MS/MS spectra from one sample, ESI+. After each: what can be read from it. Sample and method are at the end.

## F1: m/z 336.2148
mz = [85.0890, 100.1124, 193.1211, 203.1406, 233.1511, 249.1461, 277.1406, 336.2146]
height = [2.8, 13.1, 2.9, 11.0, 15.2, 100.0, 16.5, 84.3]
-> Tentative composition C17H31NNaO4+. Eluted at 4.2 min.
Peak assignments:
- 336.2146: precursor
- 249.1461: C13H22NaO3+ (C4H9NO lost)
- 233.1511: C13H22NaO2+ (C4H9NO2 lost)
- 203.1406: C12H20NaO+ (C5H11NO3 lost)
- 100.1124: C6H14N+

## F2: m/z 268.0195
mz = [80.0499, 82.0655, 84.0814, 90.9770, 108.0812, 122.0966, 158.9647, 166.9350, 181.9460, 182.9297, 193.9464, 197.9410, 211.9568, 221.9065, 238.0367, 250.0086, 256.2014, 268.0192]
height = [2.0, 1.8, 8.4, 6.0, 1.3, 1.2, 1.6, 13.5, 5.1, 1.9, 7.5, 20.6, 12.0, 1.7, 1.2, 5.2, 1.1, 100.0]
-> Reads as inorganic or metal-containing ion. Eluted at 4.4 min.

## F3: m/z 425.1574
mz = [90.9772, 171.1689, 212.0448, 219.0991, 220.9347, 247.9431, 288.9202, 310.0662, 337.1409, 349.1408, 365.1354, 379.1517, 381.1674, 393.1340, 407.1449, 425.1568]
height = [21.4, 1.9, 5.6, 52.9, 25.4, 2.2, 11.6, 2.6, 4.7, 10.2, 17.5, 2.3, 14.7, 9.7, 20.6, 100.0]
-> Tentative composition C22H26NaO7+. Eluted at 5.2 min.

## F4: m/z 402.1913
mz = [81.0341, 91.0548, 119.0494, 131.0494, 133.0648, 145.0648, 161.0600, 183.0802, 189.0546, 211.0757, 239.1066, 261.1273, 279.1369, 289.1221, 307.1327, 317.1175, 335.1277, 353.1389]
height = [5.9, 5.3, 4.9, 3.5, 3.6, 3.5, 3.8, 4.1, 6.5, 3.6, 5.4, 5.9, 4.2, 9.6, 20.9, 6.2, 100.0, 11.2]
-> [M+NH4]+ of C22H24O6; a weak lead is COC1CC(O)(C(=O)c2ccccc2C)C(C(O)C(=O)c2ccccc2C)O1 or something close to it. Eluted at 5.6 min.
Peak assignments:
- 353.1389: C21H21O5+ (CH7NO lost)
- 335.1277: C21H19O4+ (CH9NO2 lost)
- 317.1175: C21H17O3+ (CH11NO3 lost)
- 307.1327: C20H19O3+ (C2H9NO3 lost)
- 289.1221: C20H17O2+ (C2H11NO4 lost)
- 261.1273: C19H17O+ (C3H11NO5 lost)
- 239.1066: C16H15O2+ (C6H13NO4 lost)
- 189.0546: C11H9O3+
- 183.0802: C13H11O+
- 119.0494: C8H7O+
- 91.0548: C7H7+
- 81.0341: C5H5O+
Chance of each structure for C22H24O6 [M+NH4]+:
- 0.40 COC1CC(O)(C(=O)c2ccccc2C)C(C(O)C(=O)c2ccccc2C)O1
- 0.14 laccaridione A, CCC(C)C=C(C)C1=Cc2cc3c(c(O)c2C(OC)O1)C(=O)C(=O)C(OC)=C3
- 0.46 none of these

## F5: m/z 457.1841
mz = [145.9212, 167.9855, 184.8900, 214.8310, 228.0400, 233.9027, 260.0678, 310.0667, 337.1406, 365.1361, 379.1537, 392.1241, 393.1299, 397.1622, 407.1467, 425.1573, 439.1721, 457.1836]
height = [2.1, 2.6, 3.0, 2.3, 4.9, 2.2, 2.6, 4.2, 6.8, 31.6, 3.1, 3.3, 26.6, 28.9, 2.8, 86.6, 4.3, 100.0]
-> Tentative composition C23H30NaO8+. Eluted at 4.1 min.
Peak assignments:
- 457.1836: precursor
- 439.1721: C23H28NaO7+ (H2O lost)
- 425.1573: C22H26NaO7+ (CH4O lost)
- 397.1622: C21H26NaO6+ (C2H4O2 lost)
- 365.1361: C20H22NaO5+ (C3H8O3 lost)
- 337.1406: C19H22NaO4+ (C4H8O4 lost)

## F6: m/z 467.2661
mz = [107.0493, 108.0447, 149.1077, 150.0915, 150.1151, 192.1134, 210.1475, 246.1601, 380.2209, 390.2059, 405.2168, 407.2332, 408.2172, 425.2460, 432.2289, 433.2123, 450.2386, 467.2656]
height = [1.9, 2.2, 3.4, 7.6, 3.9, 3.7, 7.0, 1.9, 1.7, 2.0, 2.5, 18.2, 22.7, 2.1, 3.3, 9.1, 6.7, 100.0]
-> Tentative composition C26H35N4O4+. A better scan would help confirm this. Eluted at 3.9 min.
Peak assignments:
- 467.2656: precursor
- 450.2386: C26H32N3O4+ (NH3 lost)
- 432.2289: C26H30N3O3+ (H2O + NH3 lost)
- 425.2460: C25H33N2O4+ (CH2N2 lost)
- 408.2172: C25H30NO4+ (CH5N3 lost)
- 407.2332: C25H31N2O3+ (CH4N2O lost)
- 405.2168: C25H29N2O3+ (CH6N2O lost)
- 246.1601: C14H20N3O+
- 210.1475: C10H18N4O+•
- 192.1134: C10H14N3O+
- 150.1151: C9H14N2+•
- 150.0915: C9H12NO+
- 149.1077: C9H13N2+
- 108.0447: C6H6NO+
- 107.0493: C7H7O+

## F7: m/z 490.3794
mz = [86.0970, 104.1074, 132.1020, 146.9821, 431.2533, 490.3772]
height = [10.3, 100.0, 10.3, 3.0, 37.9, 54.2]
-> Unassigned. Eluted at 5.5 min.

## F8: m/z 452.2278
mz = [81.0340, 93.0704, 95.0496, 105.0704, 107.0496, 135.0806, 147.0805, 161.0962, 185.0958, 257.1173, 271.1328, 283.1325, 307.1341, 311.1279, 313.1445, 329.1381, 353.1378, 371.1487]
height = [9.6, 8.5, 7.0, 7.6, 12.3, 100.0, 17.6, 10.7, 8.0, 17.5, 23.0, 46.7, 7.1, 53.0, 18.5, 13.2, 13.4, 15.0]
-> Tentative composition C23H34NO8+. Eluted at 5.0 min.
Peak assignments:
- 371.1487: C21H23O6+ (C2H11NO2 lost)
- 353.1378: C21H21O5+ (C2H13NO3 lost)
- 307.1341: C20H19O3+ (C3H15NO5 lost)
- 271.1328: C17H19O3+ (C6H15NO5 lost)
- 257.1173: C16H17O3+ (C7H17NO5 lost)
- 185.0958: C13H13O+
- 161.0962: C11H13O+
- 147.0805: C10H11O+
- 135.0806: C9H11O+
- 107.0496: C7H7O+
- 105.0704: C8H9+
- 95.0496: C6H7O+
- 93.0704: C7H9+
- 81.0340: C5H5O+

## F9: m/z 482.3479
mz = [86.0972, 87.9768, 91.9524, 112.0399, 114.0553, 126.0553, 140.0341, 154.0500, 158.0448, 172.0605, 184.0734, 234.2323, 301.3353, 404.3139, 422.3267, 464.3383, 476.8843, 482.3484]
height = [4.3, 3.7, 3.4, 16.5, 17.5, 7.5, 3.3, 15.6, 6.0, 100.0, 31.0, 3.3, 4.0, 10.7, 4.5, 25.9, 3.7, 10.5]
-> Neutral losses: H2O to 464.3383. Eluted at 5.3 min.

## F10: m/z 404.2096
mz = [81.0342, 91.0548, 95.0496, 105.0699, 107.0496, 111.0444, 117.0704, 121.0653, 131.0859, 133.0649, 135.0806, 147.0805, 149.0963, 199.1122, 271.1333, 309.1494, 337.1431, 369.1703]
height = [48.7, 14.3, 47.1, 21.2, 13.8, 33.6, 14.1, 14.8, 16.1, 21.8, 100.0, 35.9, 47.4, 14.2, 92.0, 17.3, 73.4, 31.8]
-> Not annotated. Eluted at 5.1 min.

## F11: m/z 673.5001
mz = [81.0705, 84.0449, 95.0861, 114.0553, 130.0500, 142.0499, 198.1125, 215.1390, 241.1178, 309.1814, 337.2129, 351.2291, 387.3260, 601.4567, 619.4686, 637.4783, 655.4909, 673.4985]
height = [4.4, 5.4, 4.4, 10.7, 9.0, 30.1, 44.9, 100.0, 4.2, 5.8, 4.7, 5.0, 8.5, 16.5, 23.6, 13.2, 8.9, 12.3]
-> Neutral losses: 3 H2O to 619.4686. Eluted at 4.9 min.

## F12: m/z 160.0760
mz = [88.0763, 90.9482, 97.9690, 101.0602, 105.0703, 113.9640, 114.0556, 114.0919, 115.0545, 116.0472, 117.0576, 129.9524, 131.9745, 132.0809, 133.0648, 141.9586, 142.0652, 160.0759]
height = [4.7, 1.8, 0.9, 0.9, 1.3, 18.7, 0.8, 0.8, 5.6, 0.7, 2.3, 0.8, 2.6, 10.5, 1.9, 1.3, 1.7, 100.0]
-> Ion formula C10H10NO+; adduct and structure open. Eluted at 0.9 min.

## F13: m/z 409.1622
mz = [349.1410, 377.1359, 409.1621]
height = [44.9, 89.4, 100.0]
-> Likely formula C22H26O6 ([M+Na]+, ion C22H26NaO6+). This ion alone may not settle the call. Eluted at 5.0 min.
Peak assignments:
- 409.1621: precursor
- 377.1359: C21H22NaO5+ (CH4O lost)
- 349.1410: C20H22NaO4+ (C2H4O2 lost)

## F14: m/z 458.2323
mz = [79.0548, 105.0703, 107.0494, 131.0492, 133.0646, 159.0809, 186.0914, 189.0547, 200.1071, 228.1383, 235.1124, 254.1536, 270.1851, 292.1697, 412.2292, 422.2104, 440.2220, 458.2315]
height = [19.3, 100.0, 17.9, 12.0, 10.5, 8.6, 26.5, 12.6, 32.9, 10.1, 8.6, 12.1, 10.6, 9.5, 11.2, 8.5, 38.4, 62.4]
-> Likely formula C29H31NO4 ([M+H]+, ion C29H32NO4+). Eluted at 6.0 min.
Peak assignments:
- 458.2315: precursor
- 440.2220: C29H30NO3+ (H2O lost)
- 412.2292: C28H30NO2+ (CH2O2 lost)
- 292.1697: C20H22NO+ (C9H10O3 lost)
- 270.1851: C18H24NO+ (C11H8O3 lost)
- 254.1536: C17H20NO+
- 235.1124: C17H15O+
- 228.1383: C15H18NO+
- 200.1071: C13H14NO+
- 189.0547: C11H9O3+
- 186.0914: C12H12NO+
- 159.0809: C11H11O+
- 133.0646: C9H9O+
- 131.0492: C9H7O+
- 107.0494: C7H7O+
- 105.0703: C8H9+
- 79.0548: C6H7+

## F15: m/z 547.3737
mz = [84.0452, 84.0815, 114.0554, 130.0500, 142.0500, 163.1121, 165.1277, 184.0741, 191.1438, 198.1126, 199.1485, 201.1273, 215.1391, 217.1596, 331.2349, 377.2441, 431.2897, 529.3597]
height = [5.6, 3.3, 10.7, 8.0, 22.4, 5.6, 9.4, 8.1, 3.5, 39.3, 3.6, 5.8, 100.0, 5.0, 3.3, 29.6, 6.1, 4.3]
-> Tentative composition C31H51N2O6+. This ion alone may not settle the call. Eluted at 5.5 min.
Peak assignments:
- 377.2441: C21H33N2O4+ (C10H18O2 lost)
- 217.1596: C15H21O+
- 215.1391: C10H19N2O3+
- 201.1273: C14H17O+
- 198.1126: C10H16NO3+
- 165.1277: C11H17O+
- 163.1121: C11H15O+
- 142.0500: C6H8NO3+
- 130.0500: C5H8NO3+
- 114.0554: C5H8NO2+
- 84.0452: C4H6NO+

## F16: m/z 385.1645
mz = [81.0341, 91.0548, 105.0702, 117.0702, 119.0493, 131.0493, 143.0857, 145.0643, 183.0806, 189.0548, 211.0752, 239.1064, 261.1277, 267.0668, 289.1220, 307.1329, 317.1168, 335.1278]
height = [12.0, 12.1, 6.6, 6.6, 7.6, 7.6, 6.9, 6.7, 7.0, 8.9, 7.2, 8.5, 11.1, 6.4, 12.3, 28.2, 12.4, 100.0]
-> Tentative composition C22H25O6+. Eluted at 5.6 min.
Peak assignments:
- 335.1278: C21H19O4+ (CH6O2 lost)
- 307.1329: C20H19O3+ (C2H6O3 lost)
- 289.1220: C20H17O2+ (C2H8O4 lost)
- 261.1277: C19H17O+ (C3H8O5 lost)
- 239.1064: C16H15O2+ (C6H10O4 lost)
- 211.0752: C14H11O2+ (C8H14O4 lost)
- 189.0548: C11H9O3+ (C11H16O3 lost)
- 183.0806: C13H11O+
- 145.0643: C10H9O+
- 143.0857: C11H11+
- 131.0493: C9H7O+
- 119.0493: C8H7O+
- 117.0702: C9H9+
- 105.0702: C8H9+
- 91.0548: C7H7+
- 81.0341: C5H5O+
Chance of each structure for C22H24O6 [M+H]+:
- 0.15 COC1CC(O)(C(=O)c2ccccc2C)C(C(O)C(=O)c2ccccc2C)O1
- 0.85 none of these

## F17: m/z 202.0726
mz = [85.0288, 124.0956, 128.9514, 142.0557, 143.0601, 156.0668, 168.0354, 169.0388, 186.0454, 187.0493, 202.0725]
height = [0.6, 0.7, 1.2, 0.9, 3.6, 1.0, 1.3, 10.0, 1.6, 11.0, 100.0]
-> Ion formula C8H13N2O2S+; adduct and structure open. The selected precursor is its M+1 isotope peak. Eluted at 0.9 min.

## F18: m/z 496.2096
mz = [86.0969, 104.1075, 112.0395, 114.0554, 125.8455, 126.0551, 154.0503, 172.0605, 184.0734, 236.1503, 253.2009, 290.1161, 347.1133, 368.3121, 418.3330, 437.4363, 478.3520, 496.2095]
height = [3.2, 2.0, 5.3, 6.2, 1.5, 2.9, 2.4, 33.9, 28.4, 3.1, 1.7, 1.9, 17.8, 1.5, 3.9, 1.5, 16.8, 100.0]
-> Formula candidates: C24H35NO8P+ 0.25. Eluted at 5.5 min.

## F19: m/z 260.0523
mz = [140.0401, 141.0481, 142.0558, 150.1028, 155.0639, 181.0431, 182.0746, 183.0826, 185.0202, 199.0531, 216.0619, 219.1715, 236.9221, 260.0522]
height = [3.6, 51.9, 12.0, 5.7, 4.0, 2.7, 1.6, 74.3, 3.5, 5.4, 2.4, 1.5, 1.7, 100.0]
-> Formula candidates: C9H14N3O2S2+ 0.78. If C9H14N3O2S2+: main product ions: 199.0531 C8H11N2O2S+, 185.0202 C7H9N2S2+, 155.0639 C7H11N2S+, 150.1028 C8H12N3+, 141.0481 C6H9N2S+. Eluted at 1.8 min.

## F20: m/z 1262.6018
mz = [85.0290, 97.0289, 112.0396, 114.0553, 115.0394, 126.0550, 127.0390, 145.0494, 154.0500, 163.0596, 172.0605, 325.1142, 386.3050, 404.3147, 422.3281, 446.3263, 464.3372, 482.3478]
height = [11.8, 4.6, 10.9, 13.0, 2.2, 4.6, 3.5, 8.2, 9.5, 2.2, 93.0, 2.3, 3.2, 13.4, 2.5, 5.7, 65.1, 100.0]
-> Unknown. Eluted at 5.3 min.

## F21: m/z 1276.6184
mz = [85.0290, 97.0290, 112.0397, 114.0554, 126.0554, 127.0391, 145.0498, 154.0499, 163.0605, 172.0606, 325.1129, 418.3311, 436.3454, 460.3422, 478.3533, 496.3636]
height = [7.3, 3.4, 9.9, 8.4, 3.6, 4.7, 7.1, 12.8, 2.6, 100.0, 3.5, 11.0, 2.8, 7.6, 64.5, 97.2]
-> Unassigned. Eluted at 5.4 min.

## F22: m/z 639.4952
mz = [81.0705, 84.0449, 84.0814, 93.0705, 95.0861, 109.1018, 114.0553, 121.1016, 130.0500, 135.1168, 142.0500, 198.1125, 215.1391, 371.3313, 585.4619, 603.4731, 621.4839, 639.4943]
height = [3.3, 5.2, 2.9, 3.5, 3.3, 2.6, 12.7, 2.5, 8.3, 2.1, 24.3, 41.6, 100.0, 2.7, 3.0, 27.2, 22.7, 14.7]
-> Formula candidates: C36H67N2O7+ 0.78. Top candidate: [M+H]+ of C36H66N2O7. If C36H67N2O7+: fragment formulas: 621.4839 C36H65N2O6+, 603.4731 C36H63N2O5+, 215.1391 C10H19N2O3+, 198.1125 C10H16NO3+, 142.0500 C6H8NO3+, 130.0500 C5H8NO3+, 114.0553 C5H8NO2+, 84.0449 C4H6NO+. Eluted at 6.2 min.

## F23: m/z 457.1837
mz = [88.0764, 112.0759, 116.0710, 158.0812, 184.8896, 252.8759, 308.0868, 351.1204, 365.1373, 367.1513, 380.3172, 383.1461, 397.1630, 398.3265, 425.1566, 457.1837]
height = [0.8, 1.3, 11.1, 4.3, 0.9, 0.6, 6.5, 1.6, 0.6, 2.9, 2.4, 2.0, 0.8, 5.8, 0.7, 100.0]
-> Tentative composition C23H30NaO8+. A better scan would help confirm this. Eluted at 5.0 min.

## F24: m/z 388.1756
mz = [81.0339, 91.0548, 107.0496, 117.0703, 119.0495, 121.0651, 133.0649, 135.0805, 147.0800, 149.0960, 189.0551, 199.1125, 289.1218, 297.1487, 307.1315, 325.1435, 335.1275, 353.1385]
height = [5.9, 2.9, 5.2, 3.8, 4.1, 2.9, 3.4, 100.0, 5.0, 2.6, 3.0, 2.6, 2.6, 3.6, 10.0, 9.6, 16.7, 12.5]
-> Tentative composition C21H26NO6+. Eluted at 5.2 min.
Peak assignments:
- 353.1385: C21H21O5+ (H2O + NH3 lost)
- 335.1275: C21H19O4+ (2 H2O + NH3 lost)
- 325.1435: C20H21O4+ (CH5NO2 lost)
- 147.0800: C10H11O+
- 135.0805: C9H11O+
- 119.0495: C8H7O+
- 107.0496: C7H7O+
- 81.0339: C5H5O+

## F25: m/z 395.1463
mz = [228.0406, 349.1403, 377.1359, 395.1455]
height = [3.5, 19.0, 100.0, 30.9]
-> Tentative composition C21H24NaO6+. Eluted at 4.8 min.
Peak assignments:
- 395.1455: precursor
- 377.1359: C21H22NaO5+ (H2O lost)
Chance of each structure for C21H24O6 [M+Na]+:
- 0.16 Rishirilide B, CC(C)CCC1(O)c2cc3c(O)cccc3cc2C(=O)C(C)C1(O)C(=O)O
- 0.84 none of these

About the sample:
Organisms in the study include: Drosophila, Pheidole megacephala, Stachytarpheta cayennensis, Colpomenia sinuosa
Mass spectrometer: Q Exactive
Preparation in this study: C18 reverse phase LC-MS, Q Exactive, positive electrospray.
Latitude and longitude as deposited: 21.64 N, 158.07 W
Material: insect
Method: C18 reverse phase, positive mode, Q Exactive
Extract: methanol-water (4:1)
Project: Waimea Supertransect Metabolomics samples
